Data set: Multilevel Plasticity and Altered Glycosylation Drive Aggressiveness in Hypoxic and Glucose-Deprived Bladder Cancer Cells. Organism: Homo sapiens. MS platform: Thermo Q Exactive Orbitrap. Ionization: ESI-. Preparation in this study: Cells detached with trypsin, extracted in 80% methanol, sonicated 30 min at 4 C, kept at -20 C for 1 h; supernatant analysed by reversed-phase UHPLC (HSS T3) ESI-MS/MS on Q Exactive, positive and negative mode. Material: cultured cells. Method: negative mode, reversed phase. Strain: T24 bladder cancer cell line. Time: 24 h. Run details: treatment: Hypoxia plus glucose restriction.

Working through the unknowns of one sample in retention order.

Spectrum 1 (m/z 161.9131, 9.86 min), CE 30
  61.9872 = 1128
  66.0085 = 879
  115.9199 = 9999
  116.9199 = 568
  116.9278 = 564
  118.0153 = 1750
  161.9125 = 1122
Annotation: Reads as inorganic or metal-containing ion. Confidence 0.80.

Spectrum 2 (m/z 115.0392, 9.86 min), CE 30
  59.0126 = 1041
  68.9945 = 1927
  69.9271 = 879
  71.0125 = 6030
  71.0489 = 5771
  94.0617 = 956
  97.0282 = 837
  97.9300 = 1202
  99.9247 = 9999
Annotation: Composition C5H7O3-; not identified further. The spectrum may be mixed.

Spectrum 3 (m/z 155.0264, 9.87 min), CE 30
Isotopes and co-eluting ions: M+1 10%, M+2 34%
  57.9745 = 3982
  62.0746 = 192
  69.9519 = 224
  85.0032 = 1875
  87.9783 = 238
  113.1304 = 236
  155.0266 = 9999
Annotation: Reads as inorganic or metal-containing ion. A better scan would help confirm this. Confidence 0.78.

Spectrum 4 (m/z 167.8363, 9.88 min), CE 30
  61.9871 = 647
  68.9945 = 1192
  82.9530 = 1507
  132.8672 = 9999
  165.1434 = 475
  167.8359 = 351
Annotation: Reads as inorganic or metal-containing ion. Confidence 0.80.

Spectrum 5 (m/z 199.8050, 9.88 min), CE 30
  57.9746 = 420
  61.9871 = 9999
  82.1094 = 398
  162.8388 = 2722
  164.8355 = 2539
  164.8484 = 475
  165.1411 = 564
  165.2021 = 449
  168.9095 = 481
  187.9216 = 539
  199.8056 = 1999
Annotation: Reads as inorganic or metal-containing ion. Confidence 0.80. The spectrum may be mixed.

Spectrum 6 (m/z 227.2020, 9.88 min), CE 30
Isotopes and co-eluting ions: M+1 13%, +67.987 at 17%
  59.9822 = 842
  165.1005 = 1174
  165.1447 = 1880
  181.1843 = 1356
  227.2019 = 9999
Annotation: Tentative composition C14H27O2-.

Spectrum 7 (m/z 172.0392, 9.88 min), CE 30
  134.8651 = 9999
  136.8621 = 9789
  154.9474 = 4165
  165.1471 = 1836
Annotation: Reads as inorganic or metal-containing ion. Confidence 0.80. The spectrum may be mixed.

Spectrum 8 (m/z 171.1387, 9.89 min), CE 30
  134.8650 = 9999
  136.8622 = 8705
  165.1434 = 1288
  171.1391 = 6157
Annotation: Tentative composition C10H19O2-. A better scan would help confirm this. Some main peaks are unassigned, so the spectrum may be mixed. The spectrum may be mixed.
